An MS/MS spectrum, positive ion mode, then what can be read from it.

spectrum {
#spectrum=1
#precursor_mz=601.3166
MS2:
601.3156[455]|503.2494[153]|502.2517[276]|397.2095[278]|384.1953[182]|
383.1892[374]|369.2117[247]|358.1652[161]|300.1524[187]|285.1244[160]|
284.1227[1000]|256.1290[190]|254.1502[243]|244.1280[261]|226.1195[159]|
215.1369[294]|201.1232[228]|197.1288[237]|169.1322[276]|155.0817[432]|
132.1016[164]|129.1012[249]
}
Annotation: Best ion formula, uncertain: C26H45N6O10+. Another ion of the same compound would help confirm this. Retention time: 151 s.
Peaks:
- 129.1012: C6H13N2O+
- 132.1016: C6H14NO2+
- 155.0817: C7H11N2O2+
- 197.1288: C10H17N2O2+
- 201.1232: C9H17N2O3+
- 226.1195: C10H16N3O3+
- 254.1502: C12H20N3O3+
- 256.1290: C11H18N3O4+
- 358.1652: C15H24N3O7+
- 502.2517: C21H36N5O9+ loss of C5H9NO
- 601.3156: C26H45N6O10+ (precursor)

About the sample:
Source given for the study: environmental samples
Instrument: maXis
Preparation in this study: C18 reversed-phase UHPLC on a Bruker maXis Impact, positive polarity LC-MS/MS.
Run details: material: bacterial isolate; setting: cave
Title: Cave Bacteria Metabolic Profiling
